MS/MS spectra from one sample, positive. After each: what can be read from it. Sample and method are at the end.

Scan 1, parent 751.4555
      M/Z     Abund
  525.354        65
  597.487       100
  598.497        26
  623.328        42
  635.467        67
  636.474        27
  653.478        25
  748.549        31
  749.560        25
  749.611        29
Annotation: Losses from the precursor: H3PO4 to 653.478. Elutes at 6.9 min.

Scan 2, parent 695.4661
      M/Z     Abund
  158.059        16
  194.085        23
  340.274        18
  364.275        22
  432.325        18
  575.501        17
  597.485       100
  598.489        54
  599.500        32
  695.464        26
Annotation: Probably PA 34:2, C37H69O8P, as [M+Na]+. A better scan would help confirm this. Elutes at 7.0 min.
Peak formulas, by exact mass: 695.464: precursor | 599.500: C37H68NaO4+ loss of HO4P | 597.485: C37H66NaO4+ loss of H3PO4 | 575.501: C35H68NaO4+ | 432.325: C27H44O4+• | 340.274: C22H37NaO+•

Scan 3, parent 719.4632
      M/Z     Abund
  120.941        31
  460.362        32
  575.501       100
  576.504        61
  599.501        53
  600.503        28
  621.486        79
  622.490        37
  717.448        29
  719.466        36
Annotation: Tentative composition C39H69NaO8P+. A better scan would help confirm this. Elutes at 7.0 min.

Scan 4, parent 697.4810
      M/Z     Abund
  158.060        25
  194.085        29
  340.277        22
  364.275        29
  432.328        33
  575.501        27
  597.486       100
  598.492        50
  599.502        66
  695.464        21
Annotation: Likely formula C39H69O8P ([M+H]+, ion C39H70O8P+). Likely class: Glycerophospholipids. Elutes at 7.1 min.
Peak formulas, by exact mass: 599.502: C39H67O4+ loss of H3PO4 | 597.486: C39H65O4+ loss of H5O4P | 575.501: C37H67O4+ | 340.277: C24H36O+•

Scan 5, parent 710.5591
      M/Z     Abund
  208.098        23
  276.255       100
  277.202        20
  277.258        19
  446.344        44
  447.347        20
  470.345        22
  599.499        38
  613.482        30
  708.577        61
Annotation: Tentative composition C41H76NO8+. A better scan would help confirm this. Elutes at 7.1 min.

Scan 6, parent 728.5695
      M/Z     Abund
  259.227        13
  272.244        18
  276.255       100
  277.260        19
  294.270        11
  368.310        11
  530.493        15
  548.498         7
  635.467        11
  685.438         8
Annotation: Tentative composition C41H78NO9+. A better scan would help confirm this. Elutes at 7.2 min.

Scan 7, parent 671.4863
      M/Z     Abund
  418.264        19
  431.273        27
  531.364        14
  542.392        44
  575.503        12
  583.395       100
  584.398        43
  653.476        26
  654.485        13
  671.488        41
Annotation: Tentative composition C39H68NaO7+. Elutes at 7.2 min.
Peak formulas, by exact mass: 671.488: precursor | 654.485: C39H67NaO6+• | 653.476: C39H66NaO6+ loss of H2O | 583.395: C34H56NaO6+ loss of C5H12O | 542.392: C32H55NaO5+• | 531.364: C30H52NaO6+

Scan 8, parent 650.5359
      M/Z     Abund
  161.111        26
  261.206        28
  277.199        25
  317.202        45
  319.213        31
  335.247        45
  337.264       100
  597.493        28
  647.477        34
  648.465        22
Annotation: Tentative composition C39H72NO6+. This spectrum alone may not be enough to confirm it. Elutes at 7.3 min.

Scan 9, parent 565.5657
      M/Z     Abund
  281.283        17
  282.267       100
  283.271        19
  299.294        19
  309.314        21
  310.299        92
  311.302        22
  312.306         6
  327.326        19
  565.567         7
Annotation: Candidate ion formulas, none certain: C36H73N2O2+ (55% of fragment height). Elutes at 7.4 min.

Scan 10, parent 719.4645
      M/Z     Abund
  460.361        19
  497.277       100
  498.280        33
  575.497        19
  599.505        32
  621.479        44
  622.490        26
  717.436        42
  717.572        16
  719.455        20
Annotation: Tentative composition C39H69NaO8P+. A better scan would help confirm this. Some main peaks are unassigned, so the spectrum may be mixed. Elutes at 7.7 min.

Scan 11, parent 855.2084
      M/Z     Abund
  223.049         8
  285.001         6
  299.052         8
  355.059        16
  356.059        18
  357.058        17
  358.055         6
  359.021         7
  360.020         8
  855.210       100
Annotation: Tentative composition C42H40NaO18+. A better scan would help confirm this. Elutes at 7.7 min.
Peak formulas, by exact mass: 855.210: precursor | 359.021: C11H12NaO12+ | 357.058: C16H14NaO8+ | 299.052: C14H12NaO6+

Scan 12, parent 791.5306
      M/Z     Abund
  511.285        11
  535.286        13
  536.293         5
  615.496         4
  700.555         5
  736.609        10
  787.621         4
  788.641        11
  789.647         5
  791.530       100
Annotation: Tentative composition C45H75O11+. Another ion of the same compound would help confirm this. Elutes at 7.7 min.

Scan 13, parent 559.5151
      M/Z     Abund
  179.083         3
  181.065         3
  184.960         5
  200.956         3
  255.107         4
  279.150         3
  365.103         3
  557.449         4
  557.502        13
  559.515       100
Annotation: Reads as inorganic or metal-containing ion. A better scan would help confirm this. Elutes at 8.4 min.

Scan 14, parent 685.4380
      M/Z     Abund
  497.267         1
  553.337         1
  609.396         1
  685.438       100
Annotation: Tentative composition C42H63NaO4P+. Another ion of the same compound would help confirm this. Elutes at 8.4 min.

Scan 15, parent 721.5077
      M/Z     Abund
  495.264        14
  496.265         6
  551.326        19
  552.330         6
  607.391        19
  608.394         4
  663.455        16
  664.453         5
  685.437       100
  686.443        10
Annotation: Tentative composition C44H70N2O4P+. Another ion of the same compound would help confirm this. Some main peaks are unassigned, so the spectrum may be mixed. Elutes at 8.4 min.

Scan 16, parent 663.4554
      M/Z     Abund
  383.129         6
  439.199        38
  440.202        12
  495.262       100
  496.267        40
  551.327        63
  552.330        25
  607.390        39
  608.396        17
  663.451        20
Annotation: Tentative composition C42H64O4P+. Another ion of the same compound would help confirm this. Elutes at 8.4 min.

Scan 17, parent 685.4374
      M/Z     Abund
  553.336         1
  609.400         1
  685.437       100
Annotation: Tentative composition C42H63NaO4P+. Another ion of the same compound would help confirm this. Elutes at 8.5 min.

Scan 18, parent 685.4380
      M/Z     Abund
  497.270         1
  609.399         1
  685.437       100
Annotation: Tentative composition C42H63NaO4P+. Another ion of the same compound would help confirm this. Elutes at 8.5 min.

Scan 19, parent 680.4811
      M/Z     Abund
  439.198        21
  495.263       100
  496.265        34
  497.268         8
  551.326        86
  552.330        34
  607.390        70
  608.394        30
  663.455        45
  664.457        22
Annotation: Tentative composition C42H67NO4P+. Elutes at 8.5 min.

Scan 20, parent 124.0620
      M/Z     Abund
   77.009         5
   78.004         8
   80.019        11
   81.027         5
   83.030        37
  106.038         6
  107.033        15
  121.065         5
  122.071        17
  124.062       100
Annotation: Not annotated. Elutes at 9.3 min.

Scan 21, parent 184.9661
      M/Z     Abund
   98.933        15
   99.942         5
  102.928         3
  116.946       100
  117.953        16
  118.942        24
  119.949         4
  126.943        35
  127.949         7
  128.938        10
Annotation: Reads as inorganic or metal-containing ion. Elutes at 9.4 min.

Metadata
Species: Cortinarius flexipes
Mass spectrometer: impact HD
This injection: setting: wild collected, mushroom festival, rural; extract: methanol; material: mushroom fruiting body tissue
Study: Mount Pisgah Mushrooms 2019 Samples
